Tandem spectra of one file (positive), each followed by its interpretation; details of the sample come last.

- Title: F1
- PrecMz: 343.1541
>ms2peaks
• 91.0534 → 0.056 C7H7+;
• 105.0328 → 0.677 C7H5O+;
• 137.0876 → 0.059;
• 163.0737 → 1.000 C10H11O2+;
• 164.0775 → 0.213;
• 193.1237 → 0.056;
• 200.0955 → 0.064;
• 264.0807 → 0.068;
• 272.1180 → 0.056;
• 291.1908 → 0.059;
• 316.1547 → 0.066;
• 323.1563 → 0.056;
• 327.0736 → 0.090;
• 327.2539 → 0.059
//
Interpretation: [M+H]+ of C20H22O5; a weak lead is Di(propylene glycol) dibenzoate, CC(COCC(C)OC(=O)c1ccccc1)OC(=O)c1ccccc1 or something close to it. Confidence 0.64. RT 5.4 min.
Ranked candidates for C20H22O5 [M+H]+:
  Di(propylene glycol) dibenzoate, CC(COCC(C)OC(=O)c1ccccc1)OC(=O)c1ccccc1 (43%)
  2-(2-benzoyloxypropoxy)propyl benzoate, CC(COC(=O)c1ccccc1)OCC(C)OC(=O)c1ccccc1 (22%)
  3-(3-benzoyloxypropoxy)propyl benzoate, O=C(OCCCOCCCOC(=O)c1ccccc1)c1ccccc1 (9%)
  3-(2-benzoyloxypropoxy)propyl benzoate, CC(COCCCOC(=O)c1ccccc1)OC(=O)c1ccccc1 (3%)
  something else (23%)

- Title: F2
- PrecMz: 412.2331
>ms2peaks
• 105.0315 → 0.177 C7H5O+;
• 111.0432 → 0.073 C6H7O2+;
• 119.0842 → 0.146 C9H11+;
• 129.0540 → 0.039;
• 135.0793 → 0.024;
• 177.0898 → 1.000 C11H13O2+;
• 178.0933 → 0.138;
• 195.1021 → 0.024;
• 201.1095 → 0.080 C10H17O4+;
• 273.1683 → 0.142 C14H25O5+;
• 274.1707 → 0.032;
• 275.1730 → 0.030;
• 377.1952 → 0.094 C21H29O6+;
• 378.1931 → 0.032
//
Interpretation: Ion C21H34NO7+, likely [M+NH4]+ of C21H30O7; structure open. Confidence 0.85. RT 5.3 min.

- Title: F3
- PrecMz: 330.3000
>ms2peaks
• 105.0327 → 0.167;
• 105.0640 → 0.131;
• 149.0584 → 0.794;
• 149.0925 → 0.118;
• 150.0658 → 0.088;
• 155.1044 → 0.150 C9H15O2+;
• 177.9903 → 0.088;
• 219.0960 → 0.088;
• 264.2644 → 0.222 C18H34N+;
• 266.2789 → 0.088;
• 294.2776 → 1.000 C19H36NO+;
• 295.2788 → 0.212;
• 312.2866 → 0.274 C19H38NO2+;
• 313.2975 → 0.108
//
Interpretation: Best ion formula, uncertain: C19H40NO3+. Confidence 0.82. RT 5.0 min.

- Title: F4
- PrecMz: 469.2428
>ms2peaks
• 135.0790 → 0.111;
• 143.1056 → 0.121 C8H15O2+;
• 166.0904 → 0.111;
• 183.1022 → 0.139 C10H15O3+;
• 207.0964 → 0.152 C10H16NaO3+;
• 226.8321 → 0.111;
• 227.1238 → 0.198;
• 233.0777 → 0.105;
• 261.1096 → 0.437 C13H18NaO4+;
• 262.1080 → 0.158;
• 265.1381 → 0.096 C13H22NaO4+;
• 452.2540 → 0.115;
• 467.2605 → 0.291;
• 469.2398 → 1.000 precursor
//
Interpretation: Best ion formula, uncertain: C22H38NaO9+. RT 4.5 min.

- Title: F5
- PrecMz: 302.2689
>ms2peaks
• 105.0337 → 0.082;
• 129.0596 → 0.054;
• 137.0600 → 0.050;
• 178.0924 → 0.077;
• 183.1735 → 0.068 C12H23O+;
• 209.1212 → 0.064;
• 236.2352 → 0.118 C16H30N+;
• 248.2347 → 0.055 C17H30N+;
• 249.1358 → 0.061;
• 249.2148 → 0.064;
• 266.2458 → 1.000 C17H32NO+;
• 267.2493 → 0.330;
• 284.2584 → 0.171 C17H34NO2+;
• 285.2712 → 0.080
//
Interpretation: Best ion formula, uncertain: C17H36NO3+. Confidence 0.63. RT 4.4 min.

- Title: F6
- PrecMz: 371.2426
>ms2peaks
• 109.1014 → 0.046 C8H13+;
• 125.0960 → 0.129 C8H13O+;
• 127.1101 → 0.139 C8H15O+;
• 143.1032 → 0.034;
• 171.0995 → 0.267 C9H15O3+;
• 189.1103 → 0.254 C9H17O4+;
• 227.0538 → 0.033;
• 227.1255 → 0.135 C12H19O4+;
• 229.1376 → 0.034;
• 230.1168 → 0.033;
• 239.1705 → 0.033;
• 276.1369 → 0.033;
• 301.0892 → 0.036;
• 371.2408 → 1.000 precursor
//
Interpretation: Best ion formula, uncertain: C20H35O6+. A better scan would help confirm this. Confidence 0.69. RT 5.5 min.

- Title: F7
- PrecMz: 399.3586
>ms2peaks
• 296.2935 → 1.000 C19H38NO+;
• 297.2960 → 0.167;
• 298.3015 → 0.023;
• 399.3570 → 0.135 precursor
//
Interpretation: Likely pendecamaine, CCCCCCCCCCCCCCCC(=O)NCCC[N+](C)(C)CC(=O)[O-] or a close isomer (C23H46N2O3, [M+H]+). Likely class: Carboxylic acids and derivatives. Confidence 0.80. RT 5.8 min.
Ranked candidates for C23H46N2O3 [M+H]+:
  pendecamaine, CCCCCCCCCCCCCCCC(=O)NCCC[N+](C)(C)CC(=O)[O-] (80%)
  something else (20%)

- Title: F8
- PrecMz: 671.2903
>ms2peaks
• 125.0966 → 0.019 C8H13O+;
• 133.0850 → 0.020 C6H13O3+;
• 146.0912 → 0.026;
• 155.0703 → 0.035 C8H11O3+;
• 163.0751 → 0.023 C10H11O2+;
• 227.1264 → 0.036;
• 331.1849 → 0.020;
• 365.1365 → 0.037;
• 415.2480 → 0.028;
• 651.3047 → 0.032;
• 652.3304 → 0.020;
• 655.3487 → 0.020;
• 669.2716 → 0.126;
• 671.2866 → 1.000 precursor
//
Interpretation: Ion C30H48NaO15+, likely [M+Na]+ of C30H48O15; structure open. Likely class: Carboxylic acids and derivatives. Another ion of the same compound would help confirm this. Confidence 0.86. RT 4.8 min.

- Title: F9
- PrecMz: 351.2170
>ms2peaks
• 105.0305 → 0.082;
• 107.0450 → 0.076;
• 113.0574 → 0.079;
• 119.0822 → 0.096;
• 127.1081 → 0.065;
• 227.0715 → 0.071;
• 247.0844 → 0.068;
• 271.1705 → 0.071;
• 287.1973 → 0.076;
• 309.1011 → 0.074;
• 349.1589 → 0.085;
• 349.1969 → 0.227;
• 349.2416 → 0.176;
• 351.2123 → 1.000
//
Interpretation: Best ion formula, uncertain: C18H32NaO5+. Another ion of the same compound would help confirm this. RT 4.4 min.

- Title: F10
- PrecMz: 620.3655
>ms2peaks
• 97.1001 → 0.102 C7H13+;
• 125.0946 → 0.137 C8H13O+;
• 153.0901 → 0.114 C9H13O2+;
• 227.1272 → 0.524 C12H19O4+;
• 397.2221 → 0.475 C21H33O7+;
• 415.2322 → 1.000 C21H35O8+;
• 416.2346 → 0.239;
• 567.3149 → 0.399 C30H47O10+;
• 568.3159 → 0.170;
• 585.3259 → 0.684 C30H49O11+;
• 586.3301 → 0.248;
• 587.3331 → 0.112;
• 603.3367 → 0.209 C30H51O12+;
• 620.3682 → 0.111
//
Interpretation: Best ion formula, uncertain: C30H54NO12+. RT 5.2 min.

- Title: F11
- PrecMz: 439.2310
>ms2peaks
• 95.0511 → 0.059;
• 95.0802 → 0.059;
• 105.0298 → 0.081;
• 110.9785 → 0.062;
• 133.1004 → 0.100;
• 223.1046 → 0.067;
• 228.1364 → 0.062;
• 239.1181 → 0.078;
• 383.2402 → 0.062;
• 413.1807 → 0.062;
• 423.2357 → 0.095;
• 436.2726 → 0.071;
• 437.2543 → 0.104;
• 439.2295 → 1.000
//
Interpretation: Best ion formula, uncertain: C21H36NaO8+. Another ion of the same compound would help confirm this. RT 4.6 min.

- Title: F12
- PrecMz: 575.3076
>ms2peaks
• 139.0750 → 0.276 C8H11O2+;
• 213.1111 → 0.630 C11H17O4+;
• 227.1263 → 0.743 C12H19O4+;
• 261.1086 → 0.343 C15H17O4+;
• 262.1172 → 0.296;
• 335.2193 → 0.327 C20H31O4+;
• 337.1038 → 0.436;
• 365.1339 → 0.607;
• 387.1992 → 0.938 C19H31O8+;
• 401.2152 → 1.000 C20H33O8+;
• 402.2132 → 0.288;
• 415.2305 → 0.257 C21H35O8+;
• 539.2841 → 0.918 C28H43O10+;
• 557.2955 → 0.688 C28H45O11+
//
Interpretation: Best ion formula, uncertain: C28H47O12+. RT 4.8 min.

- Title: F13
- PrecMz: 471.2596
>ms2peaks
• 107.0832 → 0.129 C8H11+;
• 117.0667 → 0.170;
• 135.1151 → 0.151 C10H15+;
• 137.1315 → 0.407 C10H17+;
• 209.1174 → 0.218 C12H17O3+;
• 227.1267 → 1.000 C12H19O4+;
• 228.1285 → 0.173;
• 245.1351 → 0.738 C12H21O5+;
• 283.1517 → 0.391 C15H23O5+;
• 435.2740 → 0.145;
• 453.2481 → 0.811 C24H37O8+;
• 454.2497 → 0.315;
• 455.2617 → 0.164;
• 469.2115 → 0.161
//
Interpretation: Best ion formula, uncertain: C24H39O9+. Confidence 0.61. RT 4.7 min.

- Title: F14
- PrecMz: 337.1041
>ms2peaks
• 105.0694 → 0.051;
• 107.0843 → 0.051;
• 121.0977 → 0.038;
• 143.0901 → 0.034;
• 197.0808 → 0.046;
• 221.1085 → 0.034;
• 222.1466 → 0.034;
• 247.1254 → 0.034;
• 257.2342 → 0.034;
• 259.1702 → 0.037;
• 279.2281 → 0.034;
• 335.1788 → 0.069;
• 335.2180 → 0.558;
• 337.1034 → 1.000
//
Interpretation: Best ion formula, uncertain: C18H18NaO5+. Another ion of the same compound would help confirm this. RT 5.3 min.

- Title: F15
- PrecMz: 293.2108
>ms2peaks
• 95.0486 → 0.096 C6H7O+;
• 137.0981 → 0.089;
• 139.1120 → 0.075 C9H15O+;
• 151.1106 → 0.929 C10H15O+;
• 152.1130 → 0.081;
• 159.1150 → 0.133 C12H15+;
• 177.1267 → 0.198 C12H17O+;
• 179.1421 → 0.079 C12H19O+;
• 191.1487 → 0.100;
• 247.1982 → 0.087;
• 257.1830 → 0.077;
• 275.1961 → 0.175 C18H27O2+;
• 291.1948 → 0.119;
• 293.2102 → 1.000 precursor
//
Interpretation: Best ion formula, uncertain: C18H29O3+. Confidence 0.81. RT 5.6 min.
Ranked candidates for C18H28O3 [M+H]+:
  Mueggelone, CCC=CCC1OC1C=CC1CCCCCCCC(=O)O1 (14%)
  12,13(S)-EOTrE, CCC=CCC1OC1=CC=CCCCCCCCC(=O)O (8%)
  something else (78%)

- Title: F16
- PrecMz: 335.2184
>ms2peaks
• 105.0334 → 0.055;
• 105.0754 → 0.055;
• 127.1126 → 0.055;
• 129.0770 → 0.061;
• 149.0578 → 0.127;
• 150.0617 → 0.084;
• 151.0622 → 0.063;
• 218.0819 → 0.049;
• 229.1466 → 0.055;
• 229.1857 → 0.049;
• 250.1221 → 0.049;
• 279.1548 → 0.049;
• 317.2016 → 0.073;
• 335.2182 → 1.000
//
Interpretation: Best ion formula, uncertain: C20H31O4+. A better scan would help confirm this. RT 4.7 min.

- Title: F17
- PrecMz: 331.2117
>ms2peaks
• 105.0322 → 0.300 C7H5O+;
• 123.1166 → 0.094 C9H15+;
• 125.0951 → 0.192 C8H13O+;
• 143.1037 → 0.146;
• 149.0587 → 1.000 C9H9O2+;
• 150.0658 → 0.153;
• 153.0861 → 0.115;
• 171.0992 → 0.460 C9H15O3+;
• 189.1097 → 0.564 C9H17O4+;
• 190.1161 → 0.098;
• 277.2110 → 0.105;
• 279.1923 → 0.139;
• 295.2219 → 0.129;
• 313.1982 → 0.105 C17H29O5+
//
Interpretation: Best ion formula, uncertain: C17H31O6+. A better scan would help confirm this. Confidence 0.60. RT 4.7 min.

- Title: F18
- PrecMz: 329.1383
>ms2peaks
• 91.0551 → 0.065 C7H7+;
• 105.0321 → 0.275 C7H5O+;
• 106.0367 → 0.072;
• 107.0842 → 0.062 C8H11+;
• 119.0474 → 0.268 C8H7O+;
• 149.0222 → 0.062 C8H5O3+;
• 149.0582 → 1.000 C9H9O2+;
• 150.0621 → 0.089;
• 163.0729 → 0.184 C10H11O2+;
• 209.1126 → 0.069;
• 219.2090 → 0.092;
• 231.1365 → 0.097 C15H19O2+;
• 293.2045 → 0.161;
• 327.0743 → 0.104
//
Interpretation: Ion C19H21O5+, likely [M+H]+ of C19H20O5; structure open. Confidence 0.82. RT 5.7 min.

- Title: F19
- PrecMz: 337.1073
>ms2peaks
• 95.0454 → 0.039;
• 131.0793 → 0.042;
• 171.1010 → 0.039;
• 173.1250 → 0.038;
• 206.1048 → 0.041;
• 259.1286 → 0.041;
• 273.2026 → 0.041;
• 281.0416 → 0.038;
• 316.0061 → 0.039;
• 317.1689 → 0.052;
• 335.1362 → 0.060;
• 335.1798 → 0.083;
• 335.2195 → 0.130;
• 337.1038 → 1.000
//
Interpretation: Best ion formula, uncertain: C18H18NaO5+. Another ion of the same compound would help confirm this. RT 4.5 min.

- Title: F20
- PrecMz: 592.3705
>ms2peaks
• 125.0949 → 0.323 C8H13O+;
• 227.1270 → 0.635 C12H19O4+;
• 228.1292 → 0.299;
• 245.1369 → 0.267 C12H21O5+;
• 369.2249 → 0.539 C20H33O6+;
• 387.2379 → 1.000 C20H35O7+;
• 388.2345 → 0.219 C19H34NO7+;
• 415.2311 → 0.949 C21H35O8+;
• 416.2321 → 0.365;
• 539.3211 → 0.522 C29H47O9+;
• 557.3309 → 0.904 C29H49O10+;
• 558.3335 → 0.211;
• 575.3452 → 0.283 C29H51O11+;
• 576.3420 → 0.184
//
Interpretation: The ion is C29H54NO11+. A better scan would help confirm this. Confidence 0.94. RT 5.1 min.

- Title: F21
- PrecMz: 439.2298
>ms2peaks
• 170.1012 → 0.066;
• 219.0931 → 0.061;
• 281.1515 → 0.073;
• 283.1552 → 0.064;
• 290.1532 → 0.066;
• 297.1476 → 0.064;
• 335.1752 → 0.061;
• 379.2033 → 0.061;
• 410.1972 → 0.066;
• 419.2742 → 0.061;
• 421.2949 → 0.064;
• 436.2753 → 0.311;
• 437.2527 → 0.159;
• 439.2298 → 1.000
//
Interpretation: Best ion formula, uncertain: C21H36NaO8+. Another ion of the same compound would help confirm this. RT 4.6 min.

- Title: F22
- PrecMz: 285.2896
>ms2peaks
• 125.0956 → 0.048 C8H13O+;
• 139.9609 → 0.057;
• 153.0707 → 0.057;
• 181.0616 → 0.055;
• 183.1792 → 0.048;
• 191.0815 → 0.057;
• 223.0808 → 0.057;
• 235.1594 → 0.048;
• 240.2306 → 0.794 C15H30NO+;
• 241.2370 → 0.321;
• 246.0698 → 0.048;
• 249.1576 → 0.048;
• 274.2338 → 0.055;
• 285.2888 → 1.000 precursor
//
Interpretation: Best ion formula, uncertain: C17H37N2O+. A better scan would help confirm this. Confidence 0.70. RT 4.5 min.
Ranked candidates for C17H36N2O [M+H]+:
  N-[2-(dimethylamino)ethyl]tridecanamide, CCCCCCCCCCCCC(=O)NCCN(C)C (9%)
  N-[3-(Dimethylamino)propyl]dodecanamide, CCCCCCCCCCCC(=O)NCCCN(C)C (8%)
  N-[3-(ethylamino)propyl]dodecanamide, CCCCCCCCCCCC(=O)NCCCNCC (4%)
  something else (79%)

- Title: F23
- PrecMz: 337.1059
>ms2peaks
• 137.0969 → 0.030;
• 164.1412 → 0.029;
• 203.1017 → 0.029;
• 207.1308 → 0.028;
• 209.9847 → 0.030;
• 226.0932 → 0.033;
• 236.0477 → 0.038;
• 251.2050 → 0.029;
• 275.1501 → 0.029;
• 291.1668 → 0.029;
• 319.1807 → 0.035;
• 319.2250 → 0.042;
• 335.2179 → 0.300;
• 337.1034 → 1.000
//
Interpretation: Best ion formula, uncertain: C18H18NaO5+. Another ion of the same compound would help confirm this. RT 5.3 min.

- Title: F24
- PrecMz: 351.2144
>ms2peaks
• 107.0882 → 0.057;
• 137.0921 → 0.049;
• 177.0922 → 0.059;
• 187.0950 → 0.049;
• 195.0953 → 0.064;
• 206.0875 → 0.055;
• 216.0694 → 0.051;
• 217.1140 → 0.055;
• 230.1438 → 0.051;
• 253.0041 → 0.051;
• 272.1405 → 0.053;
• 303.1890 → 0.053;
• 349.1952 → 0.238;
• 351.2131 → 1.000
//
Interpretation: Best ion formula, uncertain: C18H32NaO5+. Another ion of the same compound would help confirm this. RT 4.4 min.

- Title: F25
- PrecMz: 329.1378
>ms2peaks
• 91.0554 → 0.053 C7H7+;
• 105.0325 → 0.407 C7H5O+;
• 109.0982 → 0.055;
• 119.0493 → 0.144 C8H7O+;
• 149.0585 → 1.000 C9H9O2+;
• 150.0603 → 0.151;
• 163.0742 → 0.236 C10H11O2+;
• 164.0741 → 0.081;
• 258.1533 → 0.053;
• 275.2028 → 0.063;
• 286.2886 → 0.066;
• 293.2072 → 0.125;
• 295.2234 → 0.096;
• 327.0747 → 0.072
//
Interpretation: Ion C19H21O5+, likely [M+H]+ of C19H20O5; structure open. Confidence 0.83. RT 5.7 min.

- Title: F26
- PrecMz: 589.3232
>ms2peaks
• 125.0944 → 0.137 C8H13O+;
• 213.1101 → 0.364 C11H17O4+;
• 227.1264 → 0.575 C12H19O4+;
• 383.2060 → 0.564 C20H31O7+;
• 384.2066 → 0.109;
• 397.2196 → 0.211 C21H33O7+;
• 401.2145 → 1.000 C20H33O8+;
• 402.2183 → 0.272;
• 415.2309 → 0.437 C21H35O8+;
• 416.2330 → 0.118;
• 553.2993 → 0.528 C29H45O10+;
• 554.3024 → 0.179;
• 571.3085 → 0.642 C29H47O11+;
• 572.3132 → 0.211
//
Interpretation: Best ion formula, uncertain: C29H49O12+. RT 5.0 min.

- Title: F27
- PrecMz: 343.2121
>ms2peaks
• 105.0327 → 0.355 C7H5O+;
• 106.0374 → 0.129;
• 109.1007 → 0.096 C8H13+;
• 123.0797 → 0.094 C8H11O+;
• 155.1033 → 0.137;
• 163.0745 → 1.000 C10H11O2+;
• 164.0767 → 0.135;
• 167.1118 → 0.076;
• 227.1276 → 0.167 C12H19O4+;
• 235.1993 → 0.091;
• 307.1909 → 0.211 C18H27O4+;
• 307.2231 → 0.094;
• 325.1982 → 0.129 C18H29O5+;
• 325.2354 → 0.119
//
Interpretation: Best ion formula, uncertain: C18H31O6+. Confidence 0.54. RT 5.4 min.

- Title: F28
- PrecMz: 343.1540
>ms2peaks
• 105.0322 → 0.323 C7H5O+;
• 141.0867 → 0.073;
• 147.0665 → 0.052;
• 163.0740 → 1.000 C10H11O2+;
• 164.0773 → 0.102;
• 165.0773 → 0.049;
• 200.1797 → 0.042;
• 207.1278 → 0.059;
• 215.0246 → 0.042;
• 271.2252 → 0.050;
• 291.1633 → 0.049;
• 327.2477 → 0.089;
• 339.7075 → 0.052;
• 341.2482 → 0.045
//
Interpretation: [M+H]+ of C20H22O5; best candidate, uncertain: Di(propylene glycol) dibenzoate, CC(COCC(C)OC(=O)c1ccccc1)OC(=O)c1ccccc1. Likely class: Benzene and substituted derivatives. Confidence 0.52. RT 5.5 min.
Ranked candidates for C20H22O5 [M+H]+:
  Di(propylene glycol) dibenzoate, CC(COCC(C)OC(=O)c1ccccc1)OC(=O)c1ccccc1 (52%)
  2-(2-benzoyloxypropoxy)propyl benzoate, CC(COC(=O)c1ccccc1)OCC(C)OC(=O)c1ccccc1 (8%)
  3-(3-benzoyloxypropoxy)propyl benzoate, O=C(OCCCOCCCOC(=O)c1ccccc1)c1ccccc1 (5%)
  something else (35%)

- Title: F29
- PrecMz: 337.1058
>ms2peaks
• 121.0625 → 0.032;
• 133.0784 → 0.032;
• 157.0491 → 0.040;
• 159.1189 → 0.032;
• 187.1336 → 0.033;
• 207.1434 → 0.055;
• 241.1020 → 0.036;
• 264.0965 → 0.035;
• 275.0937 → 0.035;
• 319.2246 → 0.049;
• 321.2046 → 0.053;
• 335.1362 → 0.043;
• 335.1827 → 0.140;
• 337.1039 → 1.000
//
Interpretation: Best ion formula, uncertain: C18H18NaO5+. Another ion of the same compound would help confirm this. RT 4.4 min.

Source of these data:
Organism or sample type: Homo sapiens
Instrument: maXis
Sample metadata: material: skin swab
Data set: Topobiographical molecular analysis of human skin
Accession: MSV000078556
